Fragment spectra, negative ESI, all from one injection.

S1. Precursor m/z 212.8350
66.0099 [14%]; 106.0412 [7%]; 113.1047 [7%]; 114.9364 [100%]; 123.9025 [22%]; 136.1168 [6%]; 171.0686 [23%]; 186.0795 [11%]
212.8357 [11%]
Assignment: Likely inorganic or metal-containing ion. RT 29 s. Energy setting: 77.

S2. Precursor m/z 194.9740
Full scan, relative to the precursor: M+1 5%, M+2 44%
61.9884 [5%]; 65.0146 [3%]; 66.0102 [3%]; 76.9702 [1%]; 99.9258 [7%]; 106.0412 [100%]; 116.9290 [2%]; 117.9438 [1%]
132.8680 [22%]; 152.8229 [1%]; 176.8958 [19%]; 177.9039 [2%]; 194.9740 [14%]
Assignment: Likely inorganic or metal-containing ion. A better scan would help confirm this. RT 30 s. Energy setting: 77.

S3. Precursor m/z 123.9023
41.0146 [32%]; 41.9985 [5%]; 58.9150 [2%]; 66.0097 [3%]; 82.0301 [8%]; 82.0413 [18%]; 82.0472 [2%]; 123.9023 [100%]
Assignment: Unassigned. RT 30 s. Energy setting: 77.

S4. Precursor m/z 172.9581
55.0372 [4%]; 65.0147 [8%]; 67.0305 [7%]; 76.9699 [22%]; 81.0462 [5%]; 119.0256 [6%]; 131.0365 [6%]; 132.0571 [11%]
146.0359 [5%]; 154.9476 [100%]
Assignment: Ion formula probably C2H5O5S2-. A better scan would help confirm this. The spectrum may be mixed. RT 30 s. Energy setting: 77.
Annotated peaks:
  76.9699: CHO2S-
  154.9476: C2H3O4S2-

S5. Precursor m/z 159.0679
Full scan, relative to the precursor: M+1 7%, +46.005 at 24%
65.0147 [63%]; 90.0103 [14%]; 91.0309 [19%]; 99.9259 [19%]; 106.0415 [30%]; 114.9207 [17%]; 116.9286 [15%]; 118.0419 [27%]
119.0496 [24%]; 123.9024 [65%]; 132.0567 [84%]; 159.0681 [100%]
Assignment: Ion C8H7N4-, likely [M-H]- of C8H8N4; structure open. RT 30 s. Energy setting: 77.
Annotated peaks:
  65.0147: C3HN2-
  90.0103: C4N3-
  91.0309: C5H3N2-
  106.0415: C5H4N3-
  118.0419: C6H4N3-
  119.0496: C6H5N3-•
  132.0567: C7H6N3-
  159.0681: C8H7N4- (precursor)

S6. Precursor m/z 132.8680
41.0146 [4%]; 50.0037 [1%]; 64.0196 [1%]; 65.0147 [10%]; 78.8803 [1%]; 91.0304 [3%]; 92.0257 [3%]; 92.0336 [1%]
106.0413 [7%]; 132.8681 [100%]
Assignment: Not annotated. RT 31 s. Energy setting: 77.

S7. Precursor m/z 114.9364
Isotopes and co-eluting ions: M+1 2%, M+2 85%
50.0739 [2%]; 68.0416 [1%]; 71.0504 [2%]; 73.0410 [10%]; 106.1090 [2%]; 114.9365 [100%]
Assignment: No annotation. RT 31 s. Energy setting: 77.

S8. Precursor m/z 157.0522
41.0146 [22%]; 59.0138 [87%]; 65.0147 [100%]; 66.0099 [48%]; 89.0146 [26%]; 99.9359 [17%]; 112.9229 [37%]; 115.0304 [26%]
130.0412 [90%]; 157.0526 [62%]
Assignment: Ion C8H5N4-, likely [M-H]- of C8H6N4; structure open. The spectrum may be mixed. RT 31 s. Energy setting: 77.
Annotated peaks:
  65.0147: C3HN2-
  130.0412: C7H4N3-
  157.0526: C8H5N4- (precursor)
Structure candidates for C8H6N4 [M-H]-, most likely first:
  [3-(cyanoamino)phenyl]cyanamide, N#CNc1cccc(NC#N)c1, p=0.05
  [2-(cyanoamino)phenyl]cyanamide, N#CNc1ccccc1NC#N, p=0.05
  quinoxaline-2,3-diimine, N=C1N=c2ccccc2=NC1=N, p=0.05
  [4-(cyanoamino)phenyl]cyanamide, N#CNc1ccc(NC#N)cc1, p=0.04
  none of these, p=0.81

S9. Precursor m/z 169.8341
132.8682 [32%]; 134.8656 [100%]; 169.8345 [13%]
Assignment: Likely inorganic or metal-containing ion. A better scan would help confirm this. RT 31 s. Energy setting: 77.

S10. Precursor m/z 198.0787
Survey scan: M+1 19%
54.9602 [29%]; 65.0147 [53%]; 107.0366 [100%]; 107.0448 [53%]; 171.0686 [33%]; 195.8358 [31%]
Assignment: The ion is C10H8N5-. A better scan would help confirm this. RT 31 s. Energy setting: 77.
Annotated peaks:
  65.0147: C3HN2-
  107.0366: C4H3N4-
  171.0686: C9H7N4-
Structure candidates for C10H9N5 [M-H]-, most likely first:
  N-(1H-imidazol-2-yl)-3H-benzimidazol-5-amine, c1c[nH]c(Nc2ccc3nc[nH]c3c2)n1, p=0.11
  N#Cc1cnn2c(NC3CC3)ccnc12, p=0.03
  none of these, p=0.86

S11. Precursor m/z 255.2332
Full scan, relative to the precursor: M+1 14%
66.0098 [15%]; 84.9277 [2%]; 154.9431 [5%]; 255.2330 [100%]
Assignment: Ion formula probably C16H31O2-. RT 32 s. Energy setting: 77.

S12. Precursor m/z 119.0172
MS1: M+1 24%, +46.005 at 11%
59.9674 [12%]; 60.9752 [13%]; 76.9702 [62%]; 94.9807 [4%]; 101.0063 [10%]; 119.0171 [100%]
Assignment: Losses from the precursor: H2O to 101.0063, C3H6 to 76.9702. RT 32 s. Energy setting: 77.

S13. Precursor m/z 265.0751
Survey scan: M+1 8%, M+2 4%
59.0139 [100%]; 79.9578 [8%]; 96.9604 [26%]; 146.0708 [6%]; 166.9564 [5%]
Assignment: The ion is C10H17O6S-. A better scan would help confirm this. RT 32 s. Energy setting: 77.
Annotated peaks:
  59.0139: C2H3O2-
  96.9604: HO4S-

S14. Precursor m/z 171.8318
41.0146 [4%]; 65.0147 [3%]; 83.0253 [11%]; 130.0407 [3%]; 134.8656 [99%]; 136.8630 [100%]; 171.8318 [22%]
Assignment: Likely inorganic or metal-containing ion. A better scan would help confirm this. RT 32 s. Energy setting: 77.

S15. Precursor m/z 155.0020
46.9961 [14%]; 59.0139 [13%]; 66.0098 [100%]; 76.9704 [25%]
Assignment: Ion formula probably C3H7O5S-. A better scan would help confirm this. RT 32 s. Energy setting: 77.

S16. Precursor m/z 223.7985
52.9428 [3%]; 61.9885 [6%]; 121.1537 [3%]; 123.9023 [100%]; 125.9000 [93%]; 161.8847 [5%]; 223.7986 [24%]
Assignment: Likely inorganic or metal-containing ion. RT 32 s. Energy setting: 77.

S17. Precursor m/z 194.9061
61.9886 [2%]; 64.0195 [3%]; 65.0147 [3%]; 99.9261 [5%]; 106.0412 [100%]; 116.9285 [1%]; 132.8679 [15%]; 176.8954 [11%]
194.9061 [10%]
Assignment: Likely inorganic or metal-containing ion. The spectrum may be mixed. RT 33 s. Energy setting: 77.

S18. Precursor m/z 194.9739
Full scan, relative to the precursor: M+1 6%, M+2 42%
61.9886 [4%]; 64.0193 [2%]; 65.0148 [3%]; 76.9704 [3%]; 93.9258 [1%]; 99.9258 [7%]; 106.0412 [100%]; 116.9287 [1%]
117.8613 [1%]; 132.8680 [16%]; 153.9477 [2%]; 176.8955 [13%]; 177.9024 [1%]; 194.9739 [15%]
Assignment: Likely inorganic or metal-containing ion. A better scan would help confirm this. RT 33 s. Energy setting: 77.

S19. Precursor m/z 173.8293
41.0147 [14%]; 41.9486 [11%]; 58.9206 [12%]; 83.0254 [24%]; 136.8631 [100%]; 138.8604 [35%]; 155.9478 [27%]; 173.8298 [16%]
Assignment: Likely inorganic or metal-containing ion. RT 33 s. Energy setting: 77.

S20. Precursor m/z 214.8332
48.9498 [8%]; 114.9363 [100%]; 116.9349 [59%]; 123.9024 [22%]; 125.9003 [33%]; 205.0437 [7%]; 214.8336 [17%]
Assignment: Likely inorganic or metal-containing ion. RT 33 s. Energy setting: 77.

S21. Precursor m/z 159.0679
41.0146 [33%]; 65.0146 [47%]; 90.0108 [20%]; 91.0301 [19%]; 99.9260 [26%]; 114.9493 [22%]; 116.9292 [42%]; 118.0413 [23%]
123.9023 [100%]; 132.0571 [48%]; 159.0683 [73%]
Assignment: The ion is C8H7N4-. A better scan would help confirm this. The spectrum may be mixed. RT 34 s. Energy setting: 77.

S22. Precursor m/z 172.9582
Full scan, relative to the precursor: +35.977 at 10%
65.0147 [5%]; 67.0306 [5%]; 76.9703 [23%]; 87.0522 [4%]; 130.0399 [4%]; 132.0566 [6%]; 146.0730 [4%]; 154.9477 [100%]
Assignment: Ion formula probably C2H5O5S2-. A better scan would help confirm this. RT 34 s. Energy setting: 77.
Annotated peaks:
  76.9703: CHO2S-
  154.9477: C2H3O4S2-

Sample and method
MS platform: Thermo Orbitrap Exploris 240
This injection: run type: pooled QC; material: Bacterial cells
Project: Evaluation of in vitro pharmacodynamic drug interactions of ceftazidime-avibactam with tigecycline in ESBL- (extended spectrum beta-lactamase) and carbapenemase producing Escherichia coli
